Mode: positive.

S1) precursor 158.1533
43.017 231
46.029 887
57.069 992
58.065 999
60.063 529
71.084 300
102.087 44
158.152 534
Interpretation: Formula candidates: C9H20NO+ 0.74. Top candidate: [M+H]+ of C9H19NO. Assuming C9H20NO+: fragments: 58.065 C3H8N+, 57.069 C4H9+, 46.029 CH4NO+, 43.017 C2H3O+. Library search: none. Elutes at 110.4 min.

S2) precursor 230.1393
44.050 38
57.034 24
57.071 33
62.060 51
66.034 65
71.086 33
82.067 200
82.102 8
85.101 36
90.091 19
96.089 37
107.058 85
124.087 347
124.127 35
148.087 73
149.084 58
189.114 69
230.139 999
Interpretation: Tentative composition C12H16N5+. Confidence 0.62. Elutes at 110.7 min.
Peak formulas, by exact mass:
230.139: C12H16N5+ precursor
189.114: C10H13N4+ (loss of C2H3N)
148.087: C8H10N3+ (loss of C4H6N2)
124.087: C6H10N3+
85.101: C6H13+
71.086: C5H11+
66.034: C4H4N+
57.071: C4H9+
44.050: C2H6N+

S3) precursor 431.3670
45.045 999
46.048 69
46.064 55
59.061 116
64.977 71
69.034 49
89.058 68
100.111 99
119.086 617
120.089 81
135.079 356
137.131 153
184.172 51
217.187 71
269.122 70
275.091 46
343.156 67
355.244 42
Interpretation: Fragments with one fitting formula: 119.086 C9H11+, 59.061 C2H7N2+, 46.064 C2H8N+. No confident formula. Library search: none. Elutes at 111.1 min.

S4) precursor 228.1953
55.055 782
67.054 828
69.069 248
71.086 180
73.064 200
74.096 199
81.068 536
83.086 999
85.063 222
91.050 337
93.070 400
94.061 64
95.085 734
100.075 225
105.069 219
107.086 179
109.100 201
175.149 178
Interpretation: Ion C13H26NO2+, likely [M+H]+ of C13H25NO2; structure open. Likely class: Fatty Acyls. Confidence 0.77. Elutes at 111.1 min.
Peak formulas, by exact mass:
109.100: C8H13+
107.086: C8H11+
105.069: C8H9+
100.075: C5H10NO+
95.085: C7H11+
93.070: C7H9+
83.086: C6H11+
74.096: C4H12N+
73.064: C4H9O+
71.086: C5H11+
69.069: C5H9+
67.054: C5H7+
55.055: C4H7+

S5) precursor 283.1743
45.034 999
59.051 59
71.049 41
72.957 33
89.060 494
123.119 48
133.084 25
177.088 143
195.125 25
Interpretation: Tentative composition C12H27O7+. This ion alone may not settle the call. Confidence 0.83. Elutes at 111.3 min.
Peak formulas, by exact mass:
89.060: C4H9O2+
71.049: C4H7O+
45.034: C2H5O+

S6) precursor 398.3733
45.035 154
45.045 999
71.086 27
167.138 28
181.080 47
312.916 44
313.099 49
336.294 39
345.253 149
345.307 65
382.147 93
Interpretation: Formula candidates: C23H48N3O2+ 0.10. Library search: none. Elutes at 111.8 min.

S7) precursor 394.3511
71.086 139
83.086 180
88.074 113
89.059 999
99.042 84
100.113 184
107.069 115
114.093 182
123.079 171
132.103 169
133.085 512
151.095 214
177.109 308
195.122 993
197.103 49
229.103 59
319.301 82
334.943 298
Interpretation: Ion C21H48NO5+, likely [M+NH4]+ of C21H44O5; structure open. A better scan would help confirm this. Confidence 0.71. Elutes at 111.9 min.
Chance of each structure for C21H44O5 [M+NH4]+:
2-[2-[2-(2-tridecoxyethoxy)ethoxy]ethoxy]ethanol, CCCCCCCCCCCCCOCCOCCOCCOCCO 31%
none of these 69%
Peak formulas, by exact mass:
195.122: C8H19O5+
107.069: C4H11O3+
83.086: C6H11+
71.086: C5H11+

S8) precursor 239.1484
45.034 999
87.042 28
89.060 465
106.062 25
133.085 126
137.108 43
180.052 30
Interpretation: Likely pentaethylene glycol, OCCOCCOCCOCCOCCO or a close isomer (C10H22O6, [M+H]+). Likely class: Organooxygen compounds. Confidence 0.80. Elutes at 112.0 min.
Chance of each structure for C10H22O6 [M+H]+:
pentaethylene glycol, OCCOCCOCCOCCOCCO 33%
none of these 67%
Peak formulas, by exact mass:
133.085: C6H13O3+
89.060: C4H9O2+
45.034: C2H5O+

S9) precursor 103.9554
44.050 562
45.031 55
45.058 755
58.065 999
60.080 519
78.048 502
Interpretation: No confident formula. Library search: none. Elutes at 112.2 min.

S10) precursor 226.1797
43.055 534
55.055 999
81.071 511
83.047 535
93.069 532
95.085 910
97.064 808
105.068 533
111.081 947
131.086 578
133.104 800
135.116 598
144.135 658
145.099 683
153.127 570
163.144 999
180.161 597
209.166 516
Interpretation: Tentative composition C13H24NO2+. Elutes at 112.5 min.

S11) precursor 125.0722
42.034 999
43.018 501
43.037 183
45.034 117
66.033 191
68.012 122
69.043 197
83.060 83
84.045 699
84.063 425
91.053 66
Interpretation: Fragments with one fitting formula: 84.045 C4H6NO+, 83.060 C4H7N2+, 66.033 C4H4N+, 45.034 C2H5O+, 43.018 C2H3O+, 42.034 C2H4N+. No confident formula. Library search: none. Elutes at 112.9 min.

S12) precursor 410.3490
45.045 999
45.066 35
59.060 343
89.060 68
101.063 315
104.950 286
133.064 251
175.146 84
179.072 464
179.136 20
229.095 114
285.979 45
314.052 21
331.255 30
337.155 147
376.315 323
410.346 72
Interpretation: Fragments with one fitting formula: 89.060 C4H9O2+, 59.060 C2H7N2+. No confident formula. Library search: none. Elutes at 113.2 min.

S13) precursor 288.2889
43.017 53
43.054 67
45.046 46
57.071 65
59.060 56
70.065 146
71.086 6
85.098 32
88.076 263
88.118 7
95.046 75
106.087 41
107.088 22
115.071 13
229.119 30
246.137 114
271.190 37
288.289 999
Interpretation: Ion C17H38NO2+, likely [M+H]+ of C17H37NO2; structure open. Confidence 0.85. Elutes at 113.3 min.
Chance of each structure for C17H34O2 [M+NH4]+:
FA 17:0, CCCCCCCCCCCCCCCCC(=O)O 5%
Methyl hexadecanoate, CCCCCCCCCCCCCCCC(=O)OC 5%
none of these 90%
Peak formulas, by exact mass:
288.289: C17H38NO2+ precursor
88.076: C4H10NO+
70.065: C4H8N+
43.054: C3H7+
43.017: C2H3O+

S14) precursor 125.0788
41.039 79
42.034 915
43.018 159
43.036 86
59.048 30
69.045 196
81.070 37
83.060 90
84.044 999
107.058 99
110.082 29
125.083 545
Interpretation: Fragments with one fitting formula: 42.034 C2H4N+. No confident formula. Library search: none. Elutes at 113.6 min.

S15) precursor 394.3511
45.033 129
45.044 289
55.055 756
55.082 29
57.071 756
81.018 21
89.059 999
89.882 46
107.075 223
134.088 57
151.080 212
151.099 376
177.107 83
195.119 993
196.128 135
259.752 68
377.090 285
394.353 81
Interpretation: Ion C21H48NO5+, likely [M+NH4]+ of C21H44O5; structure open. Likely class: Organooxygen compounds. A better scan would help confirm this. Confidence 0.91. Elutes at 113.7 min.
Chance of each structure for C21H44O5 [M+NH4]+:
2-[2-[2-(2-tridecoxyethoxy)ethoxy]ethoxy]ethanol, CCCCCCCCCCCCCOCCOCCOCCOCCO 12%
2-[2-[2-(2-tridecan-7-yloxyethoxy)ethoxy]ethoxy]ethanol, CCCCCCC(CCCCCC)OCCOCCOCCOCCO 6%
CCCCCCCCCCCC(C)OCCOCCOCCOCCO (in silico) 4%
none of these 78%
Peak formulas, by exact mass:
394.353: C21H48NO5+ precursor
57.071: C4H9+
55.055: C4H7+
45.033: C2H5O+

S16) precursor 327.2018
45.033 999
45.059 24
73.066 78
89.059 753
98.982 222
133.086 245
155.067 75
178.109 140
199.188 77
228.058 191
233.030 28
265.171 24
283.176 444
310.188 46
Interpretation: Likely heptaethylene glycol, OCCOCCOCCOCCOCCOCCOCCO or a close isomer (C14H30O8, [M+H]+). Likely class: Organooxygen compounds. Confidence 0.80. Elutes at 113.8 min.
Chance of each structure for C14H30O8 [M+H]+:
heptaethylene glycol, OCCOCCOCCOCCOCCOCCOCCO 43%
none of these 57%
Peak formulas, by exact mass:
283.176: C12H27O7+ (loss of C2H4O)
133.086: C6H13O3+
89.059: C4H9O2+
73.066: C4H9O+
45.033: C2H5O+

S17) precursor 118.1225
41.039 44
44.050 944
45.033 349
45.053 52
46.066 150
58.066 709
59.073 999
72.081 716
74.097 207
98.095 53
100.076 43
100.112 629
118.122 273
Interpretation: [M+H]+ of C6H15NO, probably N,N-Diethylethanolamine, CCN(CC)CCO. Confidence 0.80. Elutes at 113.9 min.
Chance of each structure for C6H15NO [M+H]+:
N,N-Diethylethanolamine, CCN(CC)CCO 80%
none of these 20%
Peak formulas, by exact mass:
118.122: C6H16NO+ precursor
100.112: C6H14N+ (loss of H2O)
74.097: C4H12N+ (loss of C2H4O)
72.081: C4H10N+ (loss of C2H6O)
58.066: C3H8N+ (loss of C3H8O)
46.066: C2H8N+ (loss of C4H8O)
45.033: C2H5O+ (loss of C4H11N)
44.050: C2H6N+ (loss of C4H10O)
41.039: C3H5+ (loss of C3H11NO)

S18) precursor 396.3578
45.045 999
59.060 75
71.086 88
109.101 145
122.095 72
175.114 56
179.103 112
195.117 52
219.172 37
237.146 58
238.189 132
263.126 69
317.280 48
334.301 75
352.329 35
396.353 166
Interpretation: Fragments with one fitting formula: 109.101 C8H13+, 59.060 C2H7N2+. Formula candidates: C23H46N3O2+ 0.16. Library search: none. Elutes at 113.9 min.

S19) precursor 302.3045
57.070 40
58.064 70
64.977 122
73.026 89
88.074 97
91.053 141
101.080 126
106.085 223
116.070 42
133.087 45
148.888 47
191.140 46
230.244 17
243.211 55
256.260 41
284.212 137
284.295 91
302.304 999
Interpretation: Composition C18H40NO2+; not identified further. Elutes at 114.3 min.

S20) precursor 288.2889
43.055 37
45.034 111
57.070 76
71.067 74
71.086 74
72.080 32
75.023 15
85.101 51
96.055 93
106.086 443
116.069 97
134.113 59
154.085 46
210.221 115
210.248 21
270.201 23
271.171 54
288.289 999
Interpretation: Composition C17H38NO2+; not identified further. Confidence 0.94. Elutes at 114.5 min.
Chance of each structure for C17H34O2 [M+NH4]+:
Methyl hexadecanoate, CCCCCCCCCCCCCCCC(=O)OC 30%
FA 17:0, CCCCCCCCCCCCCCCCC(=O)O 18%
none of these 52%
Peak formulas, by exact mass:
288.289: C17H38NO2+ precursor
210.221: C14H28N+ (loss of C3H10O2)
106.086: C4H12NO2+
85.101: C6H13+
72.080: C4H10N+
71.086: C5H11+
57.070: C4H9+
45.034: C2H5O+
43.055: C3H7+

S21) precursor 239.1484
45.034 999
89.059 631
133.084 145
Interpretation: Likely pentaethylene glycol, OCCOCCOCCOCCOCCO or a close isomer (C10H22O6, [M+H]+). Likely class: Organooxygen compounds. Confidence 0.80. Elutes at 114.8 min.
Chance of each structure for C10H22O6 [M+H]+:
pentaethylene glycol, OCCOCCOCCOCCOCCO 33%
none of these 67%
Peak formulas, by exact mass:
89.059: C4H9O2+
45.034: C2H5O+

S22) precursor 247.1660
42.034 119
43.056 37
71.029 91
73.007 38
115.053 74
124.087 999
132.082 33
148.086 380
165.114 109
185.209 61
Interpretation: Tentative composition C12H19N6+. Confidence 0.74. Elutes at 114.8 min.
Peak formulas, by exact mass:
165.114: C8H13N4+ (loss of C4H6N2)
148.086: C8H10N3+ (loss of C4H9N3)
124.087: C6H10N3+
42.034: C2H4N+

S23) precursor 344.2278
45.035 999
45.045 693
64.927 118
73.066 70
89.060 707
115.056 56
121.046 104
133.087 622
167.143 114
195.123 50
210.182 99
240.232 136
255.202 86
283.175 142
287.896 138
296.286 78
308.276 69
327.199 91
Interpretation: Composition C14H34NO8+; not identified further. A better scan would help confirm this. Elutes at 114.9 min.

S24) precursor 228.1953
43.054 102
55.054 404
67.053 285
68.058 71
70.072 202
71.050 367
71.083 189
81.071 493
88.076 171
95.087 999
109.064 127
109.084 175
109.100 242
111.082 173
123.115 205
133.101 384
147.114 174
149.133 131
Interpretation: Composition C13H26NO2+; not identified further. A better scan would help confirm this. Elutes at 115.2 min.

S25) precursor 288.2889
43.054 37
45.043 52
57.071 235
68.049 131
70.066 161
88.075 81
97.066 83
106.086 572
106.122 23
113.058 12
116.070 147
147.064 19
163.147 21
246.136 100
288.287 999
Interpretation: Formula candidates: C17H38NO2+ 0.73. Assuming C17H38NO2+: assigned ions: 106.086 C4H12NO2+, 70.066 C4H8N+, 68.049 C4H6N+, 57.071 C4H9+, 43.054 C3H7+. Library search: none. Elutes at 115.2 min.

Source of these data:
Organism: Homo sapiens
Mass spectrometer: 6545 Q-TOF LC/MS
Dose: 5 uL injection
Title: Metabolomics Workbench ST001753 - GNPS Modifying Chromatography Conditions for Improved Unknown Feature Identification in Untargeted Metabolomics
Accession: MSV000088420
